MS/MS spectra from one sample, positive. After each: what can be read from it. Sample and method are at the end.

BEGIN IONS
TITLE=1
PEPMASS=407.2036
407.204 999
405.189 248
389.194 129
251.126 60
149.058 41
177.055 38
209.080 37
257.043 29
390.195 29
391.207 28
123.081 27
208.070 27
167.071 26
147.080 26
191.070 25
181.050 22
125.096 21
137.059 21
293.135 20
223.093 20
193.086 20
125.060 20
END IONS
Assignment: Ion formula probably C20H32NaO7+. Observed at 4.4 min.
Annotated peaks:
  m/z 123.081 C8H11O+
  m/z 125.060 C7H9O2+
  m/z 125.096 C8H13O+
  m/z 137.059 C8H9O2+
  m/z 147.080 C10H11O+
  m/z 149.058 C9H9O2+
  m/z 167.071 C9H11O3+
  m/z 177.055 C10H9O3+
  m/z 191.070 C11H11O3+
  m/z 193.086 C11H13O3+
  m/z 209.080 C11H13O4+
  m/z 223.093 C10H16NaO4+
  m/z 251.126 C12H20NaO4+
  m/z 293.135 C14H22NaO5+
  m/z 389.194 C20H30NaO6+
  m/z 407.204 precursor

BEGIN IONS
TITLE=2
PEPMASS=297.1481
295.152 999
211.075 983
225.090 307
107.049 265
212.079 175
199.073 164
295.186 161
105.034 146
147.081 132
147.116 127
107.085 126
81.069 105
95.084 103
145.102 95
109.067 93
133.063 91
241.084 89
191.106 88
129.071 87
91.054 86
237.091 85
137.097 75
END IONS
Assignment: Ion formula probably C19H21O3+. Observed at 4.5 min.
Annotated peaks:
  m/z 81.069 C6H9+
  m/z 91.054 C7H7+
  m/z 95.084 C7H11+
  m/z 105.034 C7H5O+
  m/z 107.049 C7H7O+
  m/z 107.085 C8H11+
  m/z 137.097 C9H13O+
  m/z 147.081 C10H11O+
  m/z 147.116 C11H15+
  m/z 191.106 C12H15O2+
  m/z 211.075 C14H11O2+
  m/z 225.090 C15H13O2+
  m/z 237.091 C16H13O2+

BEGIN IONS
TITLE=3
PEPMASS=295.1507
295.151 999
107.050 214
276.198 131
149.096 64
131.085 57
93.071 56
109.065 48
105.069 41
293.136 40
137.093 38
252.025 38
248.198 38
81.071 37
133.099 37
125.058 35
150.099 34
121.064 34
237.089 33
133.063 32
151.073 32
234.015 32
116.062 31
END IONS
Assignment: Ion formula probably C14H24NaO5+. This spectrum alone may not be enough to confirm it. Observed at 4.5 min.

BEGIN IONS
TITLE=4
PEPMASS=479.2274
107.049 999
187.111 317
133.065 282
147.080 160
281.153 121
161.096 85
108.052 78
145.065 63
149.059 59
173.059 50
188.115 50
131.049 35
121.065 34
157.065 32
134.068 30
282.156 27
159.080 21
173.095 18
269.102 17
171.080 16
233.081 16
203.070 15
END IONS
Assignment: Tentatively OCC1OC(OC(CCc2ccc(O)cc2)CC(O)CCc2ccc(O)cc2)C(O)C(O)C1O or a related isomer (C25H34O9, [M+H]+). Observed at 4.2 min.
Annotated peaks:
  m/z 107.049 C7H7O+
  m/z 133.065 C9H9O+
  m/z 145.065 C10H9O+
  m/z 147.080 C10H11O+
  m/z 149.059 C9H9O2+
  m/z 161.096 C11H13O+
  m/z 173.059 C11H9O2+
  m/z 187.111 C13H15O+
  m/z 281.153 C19H21O2+
Ranked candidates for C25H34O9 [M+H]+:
  OCC1OC(OC(CCc2ccc(O)cc2)CC(O)CCc2ccc(O)cc2)C(O)C(O)C1O (60%)
  OCC1OC(OC(CCCCc2ccc(O)c(O)c2)CCc2ccc(O)cc2)C(O)C(O)C1O (5%)
  none of these (35%)

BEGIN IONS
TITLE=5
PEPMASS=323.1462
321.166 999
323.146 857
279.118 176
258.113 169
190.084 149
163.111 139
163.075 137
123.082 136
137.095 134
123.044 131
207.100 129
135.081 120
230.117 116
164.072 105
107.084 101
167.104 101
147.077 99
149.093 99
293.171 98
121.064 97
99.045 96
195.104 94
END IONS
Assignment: Ion formula probably C15H24NaO6+. Observed at 4.4 min.

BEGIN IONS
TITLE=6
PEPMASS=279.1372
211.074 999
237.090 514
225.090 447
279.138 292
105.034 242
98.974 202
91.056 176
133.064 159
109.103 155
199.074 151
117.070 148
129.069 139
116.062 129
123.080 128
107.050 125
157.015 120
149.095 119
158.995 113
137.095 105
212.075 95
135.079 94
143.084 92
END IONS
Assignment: C19H19O2+; most likely C19H18O2 as [M+H]+. No structure assigned. Observed at 4.5 min.
Annotated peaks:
  m/z 105.034 C7H5O+
  m/z 107.050 C7H7O+
  m/z 116.062 C9H8+•
  m/z 117.070 C9H9+
  m/z 123.080 C8H11O+
  m/z 129.069 C10H9+
  m/z 133.064 C9H9O+
  m/z 135.079 C9H11O+
  m/z 149.095 C10H13O+
  m/z 211.074 C14H11O2+
  m/z 225.090 C15H13O2+
  m/z 237.090 C16H13O2+
  m/z 279.138 precursor
Ranked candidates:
  Oc1ccc2cc1Oc1ccc(cc1)CCC=CC=CC2 as [M+H]+ (30%)
  Oc1ccc2cc1Oc1ccc(cc1)CCC=CC(O)CC2 as [M+H-H2O]+ (5%)
  none of these (65%)

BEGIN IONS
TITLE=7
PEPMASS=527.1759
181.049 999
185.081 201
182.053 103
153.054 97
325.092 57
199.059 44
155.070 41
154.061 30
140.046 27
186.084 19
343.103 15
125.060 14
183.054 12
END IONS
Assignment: Tentatively COc1cc(C(=O)OCC2OC(Oc3cc(OC)c(OC)c(OC)c3)C(O)C(O)C2O)cc(OC)c1O or a related isomer (C24H30O13, [M+H]+). Likely class: Tannins. Observed at 4.3 min.
Annotated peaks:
  m/z 153.054 C8H9O3+
  m/z 155.070 C8H11O3+
  m/z 181.049 C9H9O4+
  m/z 185.081 C9H13O4+
  m/z 199.059 C9H11O5+
  m/z 325.092 C15H17O8+
Ranked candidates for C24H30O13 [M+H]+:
  COc1cc(C(=O)OCC2OC(Oc3cc(OC)c(OC)c(OC)c3)C(O)C(O)C2O)cc(OC)c1O (12%)
  COc1cc(OC)c(OC2OC(COC(=O)c3cc(OC)c(O)c(OC)c3)C(O)C(O)C2O)c(OC)c1 (in silico) (4%)
  none of these (84%)

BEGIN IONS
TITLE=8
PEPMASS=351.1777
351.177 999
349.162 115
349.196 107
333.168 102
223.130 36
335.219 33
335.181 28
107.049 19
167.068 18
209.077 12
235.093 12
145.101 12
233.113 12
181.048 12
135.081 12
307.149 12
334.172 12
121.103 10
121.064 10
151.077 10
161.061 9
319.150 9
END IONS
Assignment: Ion formula probably C17H28NaO6+. Observed at 4.3 min.

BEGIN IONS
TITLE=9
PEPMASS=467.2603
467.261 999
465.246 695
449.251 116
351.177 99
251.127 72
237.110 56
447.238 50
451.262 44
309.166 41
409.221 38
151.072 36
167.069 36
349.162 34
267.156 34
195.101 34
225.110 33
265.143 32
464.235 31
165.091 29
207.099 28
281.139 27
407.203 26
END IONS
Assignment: Tentative formulas, best first: C23H40NaO8+, score 0.22. Observed at 4.5 min.

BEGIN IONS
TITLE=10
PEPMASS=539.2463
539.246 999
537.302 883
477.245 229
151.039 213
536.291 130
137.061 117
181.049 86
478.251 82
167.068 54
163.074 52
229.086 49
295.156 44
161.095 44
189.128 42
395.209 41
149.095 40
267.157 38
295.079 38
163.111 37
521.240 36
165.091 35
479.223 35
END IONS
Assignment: Composition C25H40NaO11+; not identified further. A better scan would help confirm this. Observed at 4.5 min.

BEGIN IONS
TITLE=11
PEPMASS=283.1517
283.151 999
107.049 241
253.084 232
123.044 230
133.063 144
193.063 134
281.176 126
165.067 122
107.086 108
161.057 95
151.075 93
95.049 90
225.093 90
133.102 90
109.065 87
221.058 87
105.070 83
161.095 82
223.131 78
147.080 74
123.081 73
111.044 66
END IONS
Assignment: Losses from the precursor: C2H4O2 to 223.131. Small ions: 133.102 C10H13+, 107.086 C8H11+, 105.070 C8H9+. Observed at 4.2 min.

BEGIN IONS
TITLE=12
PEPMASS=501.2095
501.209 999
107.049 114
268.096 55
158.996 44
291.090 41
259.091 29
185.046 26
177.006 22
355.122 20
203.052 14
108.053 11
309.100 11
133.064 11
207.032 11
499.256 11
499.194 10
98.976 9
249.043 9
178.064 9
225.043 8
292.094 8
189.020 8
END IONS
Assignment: Tentatively OCC1OC(OC(CCc2ccc(O)cc2)CC(O)CCc2ccc(O)cc2)C(O)C(O)C1O or a related isomer (C25H34O9, [M+Na]+). Observed at 4.2 min.

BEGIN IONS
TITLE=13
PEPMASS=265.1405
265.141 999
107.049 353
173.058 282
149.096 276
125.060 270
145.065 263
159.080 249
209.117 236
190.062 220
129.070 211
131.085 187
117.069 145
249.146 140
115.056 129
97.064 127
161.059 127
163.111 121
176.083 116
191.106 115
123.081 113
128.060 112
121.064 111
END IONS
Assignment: C13H22NaO4+; most likely C13H22O4 as [M+Na]+. No structure assigned. A better scan would help confirm this. Observed at 4.2 min.
Annotated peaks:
  m/z 97.064 C6H9O+
  m/z 107.049 C7H7O+
  m/z 117.069 C9H9+
  m/z 121.064 C8H9O+
  m/z 123.081 C8H11O+
  m/z 125.060 C7H9O2+
  m/z 129.070 C10H9+
  m/z 131.085 C10H11+
  m/z 145.065 C10H9O+
  m/z 149.096 C10H13O+
  m/z 159.080 C11H11O+
  m/z 163.111 C11H15O+
  m/z 191.106 C12H15O2+
  m/z 209.117 C12H17O3+
  m/z 265.141 precursor

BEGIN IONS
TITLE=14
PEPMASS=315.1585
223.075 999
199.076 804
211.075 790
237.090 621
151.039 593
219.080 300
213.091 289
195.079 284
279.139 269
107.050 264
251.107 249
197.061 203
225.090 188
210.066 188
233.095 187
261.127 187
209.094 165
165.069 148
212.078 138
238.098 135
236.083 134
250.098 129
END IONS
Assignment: C19H23O4+; most likely C19H22O4 as [M+H]+. No structure assigned. Observed at 4.3 min.
Annotated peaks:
  m/z 107.050 C7H7O+
  m/z 151.039 C8H7O3+
  m/z 195.079 C14H11O+
  m/z 199.076 C13H11O2+
  m/z 210.066 C14H10O2+•
  m/z 211.075 C14H11O2+
  m/z 213.091 C14H13O2+
  m/z 219.080 C16H11O+
  m/z 225.090 C15H13O2+
  m/z 233.095 C17H13O+
  m/z 236.083 C16H12O2+•
  m/z 237.090 C16H13O2+
  m/z 238.098 C16H14O2+•
  m/z 250.098 C17H14O2+•
  m/z 251.107 C17H15O2+
  m/z 261.127 C19H17O+
  m/z 279.139 C19H19O2+
Ranked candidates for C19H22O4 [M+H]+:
  Oc1ccc2cc1-c1cc(ccc1O)CCC(O)CC(O)CC2 (35%)
  none of these (65%)

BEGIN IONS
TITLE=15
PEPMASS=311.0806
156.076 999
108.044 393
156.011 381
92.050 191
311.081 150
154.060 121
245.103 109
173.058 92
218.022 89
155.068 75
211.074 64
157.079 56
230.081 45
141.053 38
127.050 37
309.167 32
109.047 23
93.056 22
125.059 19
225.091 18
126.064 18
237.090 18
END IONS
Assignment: Likely Sulfadimethoxine, COc1cc(NS(=O)(=O)c2ccc(N)cc2)nc(OC)n1 (C12H14N4O4S, [M+H]+). Likely class: Benzene and substituted derivatives. Observed at 4.5 min.
Annotated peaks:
  m/z 92.050 C6H6N+
  m/z 108.044 C6H6NO+
  m/z 154.060 C6H8N3O2+
  m/z 156.011 C6H6NO2S+
  m/z 156.076 C6H10N3O2+
  m/z 218.022 C6H8N3O4S+
  m/z 245.103 C12H13N4O2+
  m/z 311.081 precursor
Ranked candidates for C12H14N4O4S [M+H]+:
  Sulfadimethoxine, COc1cc(NS(=O)(=O)c2ccc(N)cc2)nc(OC)n1 (79%)
  sulphamoprine, COc1cc(OC)nc(NS(=O)(=O)c2ccc(N)cc2)n1 (9%)
  Sulfadoxine, COc1ncnc(NS(=O)(=O)c2ccc(N)cc2)c1OC (5%)
  none of these (7%)

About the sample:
Sample origin: Homo sapiens
Instrument: maXis
Preparation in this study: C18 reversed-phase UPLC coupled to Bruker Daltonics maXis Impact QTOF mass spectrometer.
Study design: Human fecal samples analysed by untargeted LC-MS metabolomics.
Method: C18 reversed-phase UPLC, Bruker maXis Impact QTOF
Material: feces
Data set: ONR - Human- QTOF
